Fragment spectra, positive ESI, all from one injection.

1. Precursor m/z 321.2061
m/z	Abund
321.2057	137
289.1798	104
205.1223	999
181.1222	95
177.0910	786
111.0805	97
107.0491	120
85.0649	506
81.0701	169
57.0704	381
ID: C19H29O4+; most likely C19H28O4 as [M+H]+. No structure assigned. Estimated probability 0.78. tR 7.0 min.
Annotated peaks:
- 57.0704 C4H9+
- 81.0701 C6H9+
- 85.0649 C5H9O+
- 107.0491 C7H7O+
- 111.0805 C7H11O+
- 177.0910 C11H13O2+ loss of C8H16O2
- 181.1222 C11H17O2+ loss of C8H12O2
- 205.1223 C13H17O2+ loss of C6H12O2
- 289.1798 C18H25O3+ loss of CH4O
- 321.2057 C19H29O4+ (precursor)

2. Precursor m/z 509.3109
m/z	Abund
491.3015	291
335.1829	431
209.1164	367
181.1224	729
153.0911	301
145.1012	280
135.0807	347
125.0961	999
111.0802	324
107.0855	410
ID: Best ion formula, uncertain: C28H45O8+. Estimated probability 0.80. tR 3.8 min.
Annotated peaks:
- 107.0855 C8H11+
- 111.0802 C7H11O+
- 125.0961 C8H13O+
- 135.0807 C9H11O+
- 153.0911 C9H13O2+
- 181.1224 C11H17O2+
- 209.1164 C12H17O3+
- 491.3015 C28H43O7+ loss of H2O

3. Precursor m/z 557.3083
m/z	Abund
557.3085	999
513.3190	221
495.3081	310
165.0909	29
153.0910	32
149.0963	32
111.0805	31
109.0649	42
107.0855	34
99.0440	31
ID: Best ion formula, uncertain: C30H46NaO8+. Estimated probability 0.88. tR 4.2 min.
Annotated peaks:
- 99.0440 C5H7O2+
- 107.0855 C8H11+
- 109.0649 C7H9O+
- 111.0805 C7H11O+
- 149.0963 C10H13O+
- 153.0910 C9H13O2+
- 165.0909 C10H13O2+
- 495.3081 C29H44NaO5+ loss of CH2O3
- 513.3190 C29H46NaO6+ loss of CO2
- 557.3085 C30H46NaO8+ (precursor)

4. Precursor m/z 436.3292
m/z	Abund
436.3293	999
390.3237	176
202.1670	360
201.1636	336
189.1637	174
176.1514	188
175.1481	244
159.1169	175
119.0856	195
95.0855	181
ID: Best ion formula, uncertain: C30H43O2+. The selected precursor is its M+1 isotope peak. Estimated probability 0.89. tR 5.6 min.

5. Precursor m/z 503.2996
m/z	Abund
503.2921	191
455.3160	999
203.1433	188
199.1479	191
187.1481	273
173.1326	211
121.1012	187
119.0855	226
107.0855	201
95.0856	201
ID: Best ion formula, uncertain: C29H43O7+. This ion alone may not settle the call. Estimated probability 0.88. tR 4.5 min.
Annotated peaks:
- 95.0856 C7H11+
- 107.0855 C8H11+
- 119.0855 C9H11+
- 187.1481 C14H19+
- 199.1479 C15H19+
- 203.1433 C14H19O+

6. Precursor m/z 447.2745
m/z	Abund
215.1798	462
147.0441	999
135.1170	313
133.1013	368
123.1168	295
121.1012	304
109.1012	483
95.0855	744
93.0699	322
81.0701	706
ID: Best ion formula, uncertain: C26H39O6+. Estimated probability 0.88. tR 6.9 min.
Annotated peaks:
- 81.0701 C6H9+
- 93.0699 C7H9+
- 95.0855 C7H11+
- 109.1012 C8H13+
- 123.1168 C9H15+
- 147.0441 C9H7O2+
- 215.1798 C16H23+

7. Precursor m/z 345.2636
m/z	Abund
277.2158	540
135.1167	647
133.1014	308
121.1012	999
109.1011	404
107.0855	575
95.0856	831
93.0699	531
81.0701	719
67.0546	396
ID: A weak lead: FA 18:1;O3 methyl ester, C19H36O5, [M+H]+. Estimated probability 0.52. tR 4.9 min.
Annotated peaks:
- 67.0546 C5H7+
- 81.0701 C6H9+
- 93.0699 C7H9+
- 95.0856 C7H11+
- 107.0855 C8H11+
- 109.1011 C8H13+
- 277.2158 C18H29O2+ loss of CH8O3

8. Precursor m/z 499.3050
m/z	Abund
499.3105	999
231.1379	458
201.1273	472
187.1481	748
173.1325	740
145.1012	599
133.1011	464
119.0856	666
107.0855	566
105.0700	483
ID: Candidate ion formulas, none certain: C30H43O6+ (score 0.86, explains 95%). Assuming C30H43O6+: fragments: 231.1379 C15H19O2+, 201.1273 C14H17O+, 187.1481 C14H19+, 119.0856 C9H11+, 107.0855 C8H11+, 105.0700 C8H9+. tR 3.7 min.

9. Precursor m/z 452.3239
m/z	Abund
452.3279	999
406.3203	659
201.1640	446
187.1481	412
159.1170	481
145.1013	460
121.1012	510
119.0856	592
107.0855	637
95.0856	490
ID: The ion is C30H43O3+. The selected precursor is its M+1 isotope peak. Estimated probability 0.98. tR 5.2 min.

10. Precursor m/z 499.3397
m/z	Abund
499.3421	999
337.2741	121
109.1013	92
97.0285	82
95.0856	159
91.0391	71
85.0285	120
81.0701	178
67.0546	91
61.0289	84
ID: Fragments with one fitting formula: 109.1013 C8H13+, 97.0285 C5H5O2+, 95.0856 C7H11+, 91.0391 C3H7O3+, 85.0285 C4H5O2+, 81.0701 C6H9+, 67.0546 C5H7+, 61.0289 C2H5O2+. Candidate ion formulas, none certain: C29H48NaO5+ (score 0.25, explains 96%). tR 5.8 min.

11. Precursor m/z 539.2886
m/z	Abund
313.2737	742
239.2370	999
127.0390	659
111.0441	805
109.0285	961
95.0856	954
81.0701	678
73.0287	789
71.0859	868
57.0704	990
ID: Best ion formula, uncertain: C25H47O10S+. This ion alone may not settle the call. Estimated probability 0.81. tR 6.0 min.
Annotated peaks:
- 57.0704 C4H9+
- 71.0859 C5H11+
- 73.0287 C3H5O2+
- 81.0701 C6H9+
- 95.0856 C7H11+
- 109.0285 C6H5O2+
- 111.0441 C6H7O2+
- 127.0390 C6H7O3+
- 239.2370 C16H31O+
- 313.2737 C19H37O3+

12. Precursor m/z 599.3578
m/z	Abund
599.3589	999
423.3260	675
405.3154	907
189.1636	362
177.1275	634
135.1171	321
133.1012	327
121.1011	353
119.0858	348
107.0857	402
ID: Best ion formula, uncertain: C35H51O8+. Estimated probability 0.60. tR 5.3 min.
Annotated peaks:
- 107.0857 C8H11+
- 119.0858 C9H11+
- 177.1275 C12H17O+
- 189.1636 C14H21+
- 405.3154 C29H41O+ loss of C6H10O7
- 423.3260 C29H43O2+ loss of C6H8O6
- 599.3589 C35H51O8+ (precursor)

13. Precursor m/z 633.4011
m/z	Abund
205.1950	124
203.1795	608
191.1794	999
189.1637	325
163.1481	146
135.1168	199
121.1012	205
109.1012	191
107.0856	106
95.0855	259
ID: Tentatively Calenduloside E, CC1(C)CCC2(C(=O)O)CCC3(C)C(=CCC4C5(C)CCC(OC6OC(C(=O)O)C(O)C(O)C6O)C(C)(C)C5CCC43C)C2C1 or a related isomer (C36H56O9, [M+H]+). Estimated probability 0.59. tR 4.9 min.
Structure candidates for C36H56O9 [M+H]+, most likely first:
- Calenduloside E, CC1(C)CCC2(C(=O)O)CCC3(C)C(=CCC4C5(C)CCC(OC6OC(C(=O)O)C(O)C(O)C6O)C(C)(C)C5CCC43C)C2C1 (59%)
- CC1CCC2(C(=O)O)CCC3(C)C(=CCC4C5(C)CCC(OC(=O)C(O)C(O)C(O)C(O)C=O)C(C)(C)C5CCC43C)C2C1C (17%)
- other (24%)
Annotated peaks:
- 95.0855 C7H11+
- 107.0856 C8H11+
- 109.1012 C8H13+
- 163.1481 C12H19+
- 189.1637 C14H21+
- 191.1794 C14H23+
- 203.1795 C15H23+
- 205.1950 C15H25+

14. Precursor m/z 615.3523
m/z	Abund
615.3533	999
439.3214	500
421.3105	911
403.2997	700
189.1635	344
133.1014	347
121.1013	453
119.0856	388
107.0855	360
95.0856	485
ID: Best ion formula, uncertain: C35H51O9+. Estimated probability 0.55. tR 4.8 min.
Annotated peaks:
- 95.0856 C7H11+
- 107.0855 C8H11+
- 119.0856 C9H11+
- 189.1635 C14H21+
- 403.2997 C29H39O+
- 421.3105 C29H41O2+ loss of C6H10O7
- 439.3214 C29H43O3+ loss of C6H8O6
- 615.3533 C35H51O9+ (precursor)

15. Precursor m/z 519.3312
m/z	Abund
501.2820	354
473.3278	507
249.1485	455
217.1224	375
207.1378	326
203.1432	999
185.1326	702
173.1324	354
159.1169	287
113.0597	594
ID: C30H47O7+; most likely C30H46O7 as [M+H]+. No structure assigned. Estimated probability 0.87. tR 3.7 min.
Annotated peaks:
- 113.0597 C6H9O2+
- 185.1326 C14H17+
- 203.1432 C14H19O+
- 207.1378 C13H19O2+
- 217.1224 C14H17O2+
- 249.1485 C15H21O3+

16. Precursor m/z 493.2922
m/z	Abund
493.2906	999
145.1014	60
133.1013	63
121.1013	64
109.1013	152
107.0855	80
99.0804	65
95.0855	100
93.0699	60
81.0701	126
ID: Best ion formula, uncertain: C29H42NaO5+. This ion alone may not settle the call. Estimated probability 0.76. tR 5.5 min.
Annotated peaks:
- 81.0701 C6H9+
- 93.0699 C7H9+
- 95.0855 C7H11+
- 99.0804 C6H11O+
- 107.0855 C8H11+
- 109.1013 C8H13+
- 493.2906 C29H42NaO5+ (precursor)

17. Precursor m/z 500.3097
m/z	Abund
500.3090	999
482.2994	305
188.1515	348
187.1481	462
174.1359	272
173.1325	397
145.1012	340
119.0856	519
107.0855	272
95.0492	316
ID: Best ion formula, uncertain: C30H43O6+. The selected precursor is its M+1 isotope peak. Estimated probability 0.87. tR 4.1 min.

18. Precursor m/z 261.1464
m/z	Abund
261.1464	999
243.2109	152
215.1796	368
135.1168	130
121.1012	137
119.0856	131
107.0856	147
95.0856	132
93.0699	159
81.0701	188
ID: Best ion formula, uncertain: C14H22NaO3+. Estimated probability 0.54. tR 5.6 min.
Annotated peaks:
- 81.0701 C6H9+ loss of C8H13NaO3
- 93.0699 C7H9+ loss of C7H13NaO3
- 95.0856 C7H11+ loss of C7H11NaO3
- 107.0856 C8H11+ loss of C6H11NaO3
- 119.0856 C9H11+ loss of C5H11NaO3
- 261.1464 C14H22NaO3+ (precursor)

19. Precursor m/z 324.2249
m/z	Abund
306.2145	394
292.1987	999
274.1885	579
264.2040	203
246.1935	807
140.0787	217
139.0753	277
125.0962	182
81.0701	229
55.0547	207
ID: The ion is C19H31O4+. The selected precursor is its M+1 isotope peak. tR 6.6 min.

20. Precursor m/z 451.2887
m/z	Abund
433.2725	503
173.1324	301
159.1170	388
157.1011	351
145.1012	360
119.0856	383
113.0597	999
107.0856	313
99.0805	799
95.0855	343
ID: Fragments with one fitting formula: 157.1011 C12H13+, 119.0856 C9H11+, 113.0597 C6H9O2+, 107.0856 C8H11+, 99.0805 C6H11O+, 95.0855 C7H11+. tR 3.8 min.

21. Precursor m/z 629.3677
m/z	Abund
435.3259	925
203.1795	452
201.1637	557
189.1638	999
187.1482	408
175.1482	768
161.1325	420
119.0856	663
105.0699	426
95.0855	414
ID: Fragments with one fitting formula: 119.0856 C9H11+, 105.0699 C8H9+, 95.0855 C7H11+. Candidate ion formulas, none certain: C36H53O9+ (score 0.34, explains 100%). tR 5.6 min.

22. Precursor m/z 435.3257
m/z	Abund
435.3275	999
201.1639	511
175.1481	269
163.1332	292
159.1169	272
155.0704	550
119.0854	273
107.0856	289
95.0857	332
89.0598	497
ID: The ion is C30H43O2+. Likely class: Prenol lipids. Estimated probability 1.00. tR 6.4 min.
Annotated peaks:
- 95.0857 C7H11+
- 107.0856 C8H11+
- 119.0854 C9H11+
- 175.1481 C13H19+
- 201.1639 C15H21+
- 435.3275 C30H43O2+ (precursor)

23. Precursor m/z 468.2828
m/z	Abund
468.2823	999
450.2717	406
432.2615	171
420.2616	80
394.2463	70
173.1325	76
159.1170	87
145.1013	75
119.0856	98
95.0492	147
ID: The ion is C29H39O5+. The selected precursor is its M+1 isotope peak. Estimated probability 0.92. tR 4.0 min.

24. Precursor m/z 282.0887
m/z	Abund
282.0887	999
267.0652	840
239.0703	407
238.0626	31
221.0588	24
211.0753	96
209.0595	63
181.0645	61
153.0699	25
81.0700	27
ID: Candidate ion formulas, none certain: C14H17ClNO3+ (score 0.09, explains 80%). tR 5.5 min.

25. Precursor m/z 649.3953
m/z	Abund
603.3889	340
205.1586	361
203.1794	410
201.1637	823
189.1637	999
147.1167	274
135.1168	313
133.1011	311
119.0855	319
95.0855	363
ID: [M+H]+ of C36H56O10; probably CC1(C)CCC2(C(=O)O)CCC3(C)C(=CCC4C5(C)CCC(OC6OC(C(=O)O)C(O)C(O)C6O)C(C)(CO)C5CCC43C)C2C1 or a near isomer. Estimated probability 0.81. tR 5.7 min.
Structure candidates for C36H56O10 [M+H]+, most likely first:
- CC1(C)CCC2(C(=O)O)CCC3(C)C(=CCC4C5(C)CCC(OC6OC(C(=O)O)C(O)C(O)C6O)C(C)(CO)C5CCC43C)C2C1 (15%)
- other (85%)
Annotated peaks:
- 95.0855 C7H11+
- 119.0855 C9H11+
- 189.1637 C14H21+
- 201.1637 C15H21+
- 203.1794 C15H23+
- 205.1586 C14H21O+
- 603.3889 C35H55O8+ loss of CH2O2

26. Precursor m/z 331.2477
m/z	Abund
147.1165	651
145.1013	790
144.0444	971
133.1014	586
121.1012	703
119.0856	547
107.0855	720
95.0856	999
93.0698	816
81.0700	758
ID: Best ion formula, uncertain: C18H35O5+. A better scan would help confirm this. Estimated probability 0.71. tR 4.2 min.
Annotated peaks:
- 81.0700 C6H9+
- 93.0698 C7H9+
- 95.0856 C7H11+
- 107.0855 C8H11+
- 119.0856 C9H11+

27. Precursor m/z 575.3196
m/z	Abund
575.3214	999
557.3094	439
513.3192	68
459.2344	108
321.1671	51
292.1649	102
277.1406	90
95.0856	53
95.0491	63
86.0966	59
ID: Precursor loses H2O to 557.3094. Fragments with one fitting formula: 95.0856 C7H11+, 95.0491 C6H7O+, 86.0966 C5H12N+. tR 3.5 min.

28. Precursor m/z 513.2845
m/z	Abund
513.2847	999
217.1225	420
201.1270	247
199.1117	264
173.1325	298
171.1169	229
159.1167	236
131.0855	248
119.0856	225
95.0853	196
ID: Best ion formula, uncertain: C30H41O7+. Estimated probability 0.88. tR 3.5 min.
Annotated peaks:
- 95.0853 C7H11+
- 119.0856 C9H11+
- 171.1169 C13H15+
- 199.1117 C14H15O+
- 201.1270 C14H17O+
- 217.1225 C14H17O2+
- 513.2847 C30H41O7+ (precursor)

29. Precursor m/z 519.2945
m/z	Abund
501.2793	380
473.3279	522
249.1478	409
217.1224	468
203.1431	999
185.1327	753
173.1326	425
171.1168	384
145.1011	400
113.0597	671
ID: Fragments with one fitting formula: 171.1168 C13H15+, 113.0597 C6H9O2+. Candidate ion formulas, none certain: C29H43O8+ (score 0.32, explains 89%). tR 3.7 min.

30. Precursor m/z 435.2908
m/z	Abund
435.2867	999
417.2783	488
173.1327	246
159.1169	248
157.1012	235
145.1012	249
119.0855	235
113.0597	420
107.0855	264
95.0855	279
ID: Candidate ion formulas, none certain: C29H39O3+ (score 0.79, explains 96%). Assuming C29H39O3+: fragment formulas: 417.2783 C29H37O2+, 157.1012 C12H13+, 119.0855 C9H11+, 113.0597 C6H9O2+, 107.0855 C8H11+, 95.0855 C7H11+. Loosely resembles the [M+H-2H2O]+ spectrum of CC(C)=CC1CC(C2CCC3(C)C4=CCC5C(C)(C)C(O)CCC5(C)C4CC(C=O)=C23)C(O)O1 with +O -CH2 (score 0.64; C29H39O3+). tR 4.4 min.

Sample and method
Source given for the study: environmental samples
MS platform: Q Exactive
Sample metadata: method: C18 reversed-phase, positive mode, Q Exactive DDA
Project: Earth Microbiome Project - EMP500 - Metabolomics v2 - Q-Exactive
